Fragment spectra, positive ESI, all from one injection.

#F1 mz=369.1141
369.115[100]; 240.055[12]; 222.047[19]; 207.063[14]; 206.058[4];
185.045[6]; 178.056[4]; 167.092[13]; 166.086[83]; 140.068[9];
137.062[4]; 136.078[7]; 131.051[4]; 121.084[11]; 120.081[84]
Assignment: Precursor loses C6H10O5 to 207.063. Fragments with one fitting formula: 120.081 C8H10N+. Often a marker: 120.081 (phenylalanine immonium); isomers are possible. Formula: undetermined. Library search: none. Elutes at 0.6 min.

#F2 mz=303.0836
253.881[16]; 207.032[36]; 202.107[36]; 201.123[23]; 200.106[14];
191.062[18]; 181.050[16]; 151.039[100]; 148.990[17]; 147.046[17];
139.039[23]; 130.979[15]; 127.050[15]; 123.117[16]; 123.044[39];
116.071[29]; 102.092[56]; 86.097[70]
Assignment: Fragments with one fitting formula: 139.039 C7H7O3+, 127.050 C5H7N2O2+, 123.044 C7H7O2+, 116.071 C5H10NO2+, 102.092 C5H12NO+, 86.097 C5H12N+. Often a marker: 86.097 (leucine or isoleucine immonium); isomers are possible. Formula: undetermined. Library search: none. Elutes at 0.6 min.

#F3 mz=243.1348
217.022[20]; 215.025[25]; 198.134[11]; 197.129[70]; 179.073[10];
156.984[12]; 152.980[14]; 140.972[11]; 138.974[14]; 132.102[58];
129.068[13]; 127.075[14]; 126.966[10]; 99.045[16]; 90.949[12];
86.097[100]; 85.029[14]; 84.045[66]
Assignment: C11H19N2O4+; most likely C11H18N2O4 as [M+H]+. No structure assigned. This scan alone may not settle the call. Elutes at 0.7 min.
Peak assignments: m/z 84.045 C4H6NO+; m/z 85.029 C4H5O2+; m/z 86.097 C5H12N+; m/z 99.045 C5H7O2+; m/z 127.075 C7H11O2+; m/z 132.102 C6H14NO2+; m/z 197.129 C10H17N2O2+ loss of CH2O2

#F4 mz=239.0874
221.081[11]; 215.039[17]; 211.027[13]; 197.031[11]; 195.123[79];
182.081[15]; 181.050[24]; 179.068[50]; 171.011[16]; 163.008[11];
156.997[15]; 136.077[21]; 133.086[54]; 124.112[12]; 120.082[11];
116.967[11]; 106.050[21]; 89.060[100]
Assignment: Fragments with one fitting formula: 133.086 C6H13O3+, 106.050 C3H8NO3+. Often a marker: 133.086 (polyethylene glycol unit); isomers are possible. Formula: undetermined. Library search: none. Elutes at 0.7 min.

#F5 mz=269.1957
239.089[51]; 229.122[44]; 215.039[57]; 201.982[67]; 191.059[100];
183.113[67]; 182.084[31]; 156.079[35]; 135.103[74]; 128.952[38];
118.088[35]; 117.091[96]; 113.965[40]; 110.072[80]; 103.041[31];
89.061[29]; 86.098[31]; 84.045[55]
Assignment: Possibly a dimer of the ion at 135.103. Formula: undetermined. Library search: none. Elutes at 0.7 min.

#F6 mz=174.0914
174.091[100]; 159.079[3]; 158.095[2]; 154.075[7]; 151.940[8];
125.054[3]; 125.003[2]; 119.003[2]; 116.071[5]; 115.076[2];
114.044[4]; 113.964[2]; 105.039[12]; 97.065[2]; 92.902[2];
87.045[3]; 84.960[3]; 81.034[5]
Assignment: Tentative composition C11H12NO+. Elutes at 0.7 min.

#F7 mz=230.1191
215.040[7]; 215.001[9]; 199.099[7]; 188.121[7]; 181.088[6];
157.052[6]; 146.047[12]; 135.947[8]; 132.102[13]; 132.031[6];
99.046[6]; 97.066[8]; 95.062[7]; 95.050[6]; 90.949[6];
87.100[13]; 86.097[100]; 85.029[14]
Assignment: Fragments with one fitting formula: 85.029 C4H5O2+. Formula: undetermined. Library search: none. Elutes at 0.9 min.

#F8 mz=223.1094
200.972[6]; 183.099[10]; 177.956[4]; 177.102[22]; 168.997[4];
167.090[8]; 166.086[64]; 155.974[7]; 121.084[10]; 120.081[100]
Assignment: [M+H]+ of C11H14N2O3; a weak lead is Glycyl-phenylalanine, NCC(=O)NC(Cc1ccccc1)C(=O)O or something close to it. Elutes at 1.0 min.
Peak assignments: m/z 120.081 C8H10N+; m/z 166.086 C9H12NO2+ loss of C2H3NO; m/z 177.102 C10H13N2O+ loss of CH2O2
Structure candidates for C11H14N2O3 [M+H]+, most likely first: 0.11 Glycyl-phenylalanine, NCC(=O)NC(Cc1ccccc1)C(=O)O; 0.89 not listed

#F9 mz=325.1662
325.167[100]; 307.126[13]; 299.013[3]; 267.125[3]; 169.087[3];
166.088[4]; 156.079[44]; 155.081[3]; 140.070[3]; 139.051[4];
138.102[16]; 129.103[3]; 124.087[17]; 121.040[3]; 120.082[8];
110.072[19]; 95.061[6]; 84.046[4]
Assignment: Fragments with one fitting formula: 169.087 C9H13O3+, 138.102 C7H12N3+, 124.087 C6H10N3+. Formula: undetermined. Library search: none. Elutes at 1.2 min.

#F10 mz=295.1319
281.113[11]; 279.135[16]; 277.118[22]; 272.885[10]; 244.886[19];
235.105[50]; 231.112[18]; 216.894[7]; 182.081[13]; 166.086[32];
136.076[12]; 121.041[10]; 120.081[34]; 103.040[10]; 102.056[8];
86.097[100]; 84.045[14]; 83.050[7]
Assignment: Fragments with one fitting formula: 136.076 C8H10NO+, 120.081 C8H10N+, 86.097 C5H12N+, 84.045 C4H6NO+. Often a marker: 120.081 (phenylalanine immonium), 86.097 (leucine or isoleucine immonium); isomers are possible. Formula: undetermined. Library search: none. Elutes at 1.3 min.

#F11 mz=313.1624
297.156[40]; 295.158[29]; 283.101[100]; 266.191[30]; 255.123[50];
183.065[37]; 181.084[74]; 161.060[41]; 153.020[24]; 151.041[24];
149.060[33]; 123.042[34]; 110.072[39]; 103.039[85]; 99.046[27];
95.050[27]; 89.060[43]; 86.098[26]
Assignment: Fragments with one fitting formula: 103.039 C4H7O3+, 89.060 C4H9O2+. Often a marker: 89.060 (polyethylene glycol unit); isomers are possible. Formula: undetermined. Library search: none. Elutes at 1.7 min.

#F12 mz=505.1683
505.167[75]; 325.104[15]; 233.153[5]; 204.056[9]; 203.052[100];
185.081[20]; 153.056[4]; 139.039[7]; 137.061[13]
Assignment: [M+Na]+ of C23H30O11; a weak lead is Hovetrichoside A, COc1cc(C(CO)C(OC2OC(CO)C(O)C(O)C2O)c2ccc(O)c(OC)c2)ccc1O or something close to it. Class: Stilbenes. Elutes at 1.7 min.
Peak assignments: m/z 139.039 C7H7O3+; m/z 185.081 C9H13O4+; m/z 203.052 C6H12NaO6+; m/z 233.153 C15H21O2+; m/z 325.104 C17H18NaO5+; m/z 505.167 C23H30NaO11+ precursor
Structure candidates for C23H30O11 [M+Na]+, most likely first: 0.62 Hovetrichoside A, COc1cc(C(CO)C(OC2OC(CO)C(O)C(O)C2O)c2ccc(O)c(OC)c2)ccc1O; 0.38 not listed

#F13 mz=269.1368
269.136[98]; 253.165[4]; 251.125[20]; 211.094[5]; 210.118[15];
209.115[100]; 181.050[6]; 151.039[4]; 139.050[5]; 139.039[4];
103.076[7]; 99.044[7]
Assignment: Tentative composition C12H22NaO5+. This ion alone may not settle the call. Elutes at 1.7 min.
Peak assignments: m/z 99.044 C5H7O2+; m/z 103.076 C5H11O2+; m/z 139.039 C7H7O3+; m/z 209.115 C10H18NaO3+ loss of C2H4O2; m/z 211.094 C9H16NaO4+ loss of C3H6O; m/z 251.125 C12H20NaO4+ loss of H2O; m/z 269.136 C12H22NaO5+ precursor

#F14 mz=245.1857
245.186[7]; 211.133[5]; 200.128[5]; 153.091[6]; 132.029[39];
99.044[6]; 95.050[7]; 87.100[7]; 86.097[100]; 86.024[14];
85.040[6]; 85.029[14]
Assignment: [M+H]+ of C12H24N2O3; a weak lead is Leucylleucine, CC(C)CC(N)C(=O)NC(CC(C)C)C(=O)O or something close to it. Elutes at 1.8 min.
Peak assignments: m/z 85.029 C4H5O2+; m/z 85.040 C3H5N2O+; m/z 86.024 C3H4NO2+; m/z 86.097 C5H12N+; m/z 95.050 C6H7O+; m/z 99.044 C5H7O2+; m/z 153.091 C9H13O2+ loss of C3H12N2O; m/z 200.128 C10H18NO3+ loss of C2H7N; m/z 245.186 C12H25N2O3+ precursor
Structure candidates for C12H24N2O3 [M+H]+, most likely first: 0.51 Leucylleucine, CC(C)CC(N)C(=O)NC(CC(C)C)C(=O)O; 0.05 H-Leu-Ile-OH, CCC(C)C(NC(=O)C(N)CC(C)C)C(=O)O; 0.04 H-Ile-Leu-OH, CCC(C)C(N)C(=O)NC(CC(C)C)C(=O)O; 0.03 Isoleucylisoleucine, CCC(C)C(N)C(=O)NC(C(=O)O)C(C)CC; 0.37 not listed

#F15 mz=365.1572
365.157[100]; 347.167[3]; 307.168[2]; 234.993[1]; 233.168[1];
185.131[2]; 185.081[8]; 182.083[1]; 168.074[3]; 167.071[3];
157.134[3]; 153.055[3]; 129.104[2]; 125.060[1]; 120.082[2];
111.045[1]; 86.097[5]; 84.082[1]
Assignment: Fragments with one fitting formula: 157.134 C8H17N2O+, 153.055 C8H9O3+, 125.060 C7H9O2+, 86.097 C5H12N+. Often a marker: 86.097 (leucine or isoleucine immonium); isomers are possible. Formula: undetermined. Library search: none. Elutes at 1.8 min.

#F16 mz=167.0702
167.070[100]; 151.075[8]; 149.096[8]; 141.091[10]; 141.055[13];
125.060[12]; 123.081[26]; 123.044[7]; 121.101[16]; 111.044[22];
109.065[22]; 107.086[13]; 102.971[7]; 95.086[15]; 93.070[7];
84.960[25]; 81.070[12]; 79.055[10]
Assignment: Precursor loses C2H2O to 125.060, CO2 to 123.081, C2H2O3 to 93.070, C3H2O3 to 81.070. Fragments with one fitting formula: 125.060 C7H9O2+, 123.081 C8H11O+, 123.044 C7H7O2+, 111.044 C6H7O2+, 109.065 C7H9O+, 107.086 C8H11+, 95.086 C7H11+, 93.070 C7H9+, 81.070 C6H9+, 79.055 C6H7+. Formula: undetermined. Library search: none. Elutes at 1.8 min.

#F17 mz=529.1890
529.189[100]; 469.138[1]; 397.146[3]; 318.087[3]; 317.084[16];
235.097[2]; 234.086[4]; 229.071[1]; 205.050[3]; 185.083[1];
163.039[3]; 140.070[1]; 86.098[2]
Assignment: Precursor loses C5H8O4 to 397.146. Formula: undetermined. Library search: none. Elutes at 1.9 min.

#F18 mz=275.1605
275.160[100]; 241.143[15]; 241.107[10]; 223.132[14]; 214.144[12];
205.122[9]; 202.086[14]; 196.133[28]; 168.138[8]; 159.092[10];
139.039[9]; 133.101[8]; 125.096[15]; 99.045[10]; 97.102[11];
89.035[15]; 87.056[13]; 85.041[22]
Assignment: Fragments with one fitting formula: 133.101 C10H13+, 125.096 C8H13O+, 99.045 C5H7O2+, 97.102 C7H13+, 87.056 C3H7N2O+. Formula: undetermined. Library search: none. Elutes at 2.1 min.

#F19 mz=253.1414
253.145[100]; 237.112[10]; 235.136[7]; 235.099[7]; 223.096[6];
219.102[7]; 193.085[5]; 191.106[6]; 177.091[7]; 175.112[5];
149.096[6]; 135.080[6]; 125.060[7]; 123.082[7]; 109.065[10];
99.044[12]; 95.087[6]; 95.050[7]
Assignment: Fragments with one fitting formula: 99.044 C5H7O2+. Formula: undetermined. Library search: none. Elutes at 2.1 min.

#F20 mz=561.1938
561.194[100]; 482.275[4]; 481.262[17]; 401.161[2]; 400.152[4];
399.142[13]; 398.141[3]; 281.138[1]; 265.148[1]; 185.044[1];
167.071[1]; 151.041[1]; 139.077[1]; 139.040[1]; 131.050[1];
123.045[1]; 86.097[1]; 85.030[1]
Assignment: C26H34NaO12+; most likely C26H34O12 as [M+Na]+. No structure assigned. Elutes at 2.1 min.
Peak assignments: m/z 167.071 C9H11O3+; m/z 185.044 C8H9O5+; m/z 281.138 C15H21O5+; m/z 399.142 C20H24NaO7+; m/z 401.161 C22H25O7+; m/z 561.194 C26H34NaO12+ precursor

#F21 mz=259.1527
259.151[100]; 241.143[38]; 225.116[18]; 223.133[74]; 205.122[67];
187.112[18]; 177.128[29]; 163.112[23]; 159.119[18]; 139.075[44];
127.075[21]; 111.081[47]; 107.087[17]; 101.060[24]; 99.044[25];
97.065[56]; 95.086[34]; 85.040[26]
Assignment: Precursor loses H2O to 241.143, 2 H2O to 223.133, 3 H2O to 205.122. Fragments with one fitting formula: 127.075 C7H11O2+, 111.081 C7H11O+, 101.060 C5H9O2+, 99.044 C5H7O2+, 97.065 C6H9O+, 95.086 C7H11+, 85.040 C3H5N2O+. Formula: undetermined. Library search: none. Elutes at 2.2 min.

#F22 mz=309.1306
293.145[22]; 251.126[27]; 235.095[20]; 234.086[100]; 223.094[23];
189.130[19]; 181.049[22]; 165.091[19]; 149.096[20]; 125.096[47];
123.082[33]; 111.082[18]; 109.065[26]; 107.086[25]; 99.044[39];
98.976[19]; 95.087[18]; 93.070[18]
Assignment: Fragments with one fitting formula: 125.096 C8H13O+, 109.065 C7H9O+, 107.086 C8H11+, 99.044 C5H7O2+, 93.070 C7H9+. Formula: undetermined. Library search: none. Elutes at 2.3 min.

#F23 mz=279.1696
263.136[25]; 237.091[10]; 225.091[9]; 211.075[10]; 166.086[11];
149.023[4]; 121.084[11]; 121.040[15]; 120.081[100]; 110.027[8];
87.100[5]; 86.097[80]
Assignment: [M+H]+ of C15H22N2O3; a weak lead is H-Ile-Phe, CCC(C)C(N)C(=O)NC(Cc1ccccc1)C(=O)O or something close to it. Class: Carboxylic acids and derivatives. Elutes at 2.3 min.
Peak assignments: m/z 86.097 C5H12N+; m/z 120.081 C8H10N+; m/z 121.040 C6H5N2O+; m/z 149.023 C8H5O3+; m/z 166.086 C9H12NO2+
Structure candidates for C15H22N2O3 [M+H]+, most likely first: 0.30 H-Leu-Phe-OH, CC(C)CC(N)C(=O)NC(Cc1ccccc1)C(=O)O; 0.05 H-Ile-Phe, CCC(C)C(N)C(=O)NC(Cc1ccccc1)C(=O)O; 0.65 not listed

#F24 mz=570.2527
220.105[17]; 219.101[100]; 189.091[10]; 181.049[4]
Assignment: [M+NH4]+ of C27H36O12; a weak lead is 5'-Methoxyisolariciresinol 3alpha-O-beta-glucopyranoside, COc1cc2c(cc1O)C(c1cc(OC)c(O)c(OC)c1)C(COC1OC(CO)C(O)C(O)C1O)C(CO)C2 or something close to it. Elutes at 2.4 min.
Peak assignments: m/z 181.049 C9H9O4+; m/z 189.091 C12H13O2+; m/z 219.101 C13H15O3+
Structure candidates for C27H36O12 [M+NH4]+, most likely first: 0.18 5'-Methoxyisolariciresinol 3alpha-O-beta-glucopyranoside, COc1cc2c(cc1O)C(c1cc(OC)c(O)c(OC)c1)C(COC1OC(CO)C(O)C(O)C1O)C(CO)C2; 0.13 Lyoniside, COc1cc(C2c3c(cc(OC)c(O)c3OC)CC(CO)C2COC2OCC(O)C(O)C2O)cc(OC)c1O; 0.69 not listed

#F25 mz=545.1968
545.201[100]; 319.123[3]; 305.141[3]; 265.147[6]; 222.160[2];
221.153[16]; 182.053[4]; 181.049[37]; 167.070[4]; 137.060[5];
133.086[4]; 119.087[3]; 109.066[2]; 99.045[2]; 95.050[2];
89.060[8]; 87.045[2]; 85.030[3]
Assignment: Fragments with one fitting formula: 133.086 C6H13O3+, 89.060 C4H9O2+. Often a marker: 89.060 (polyethylene glycol unit); isomers are possible. Formula: undetermined. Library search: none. Elutes at 2.8 min.

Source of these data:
MS platform: Q Exactive
Run details: run type: blank
Title: MS Group 4 Person 4.1 through 4.4
Repository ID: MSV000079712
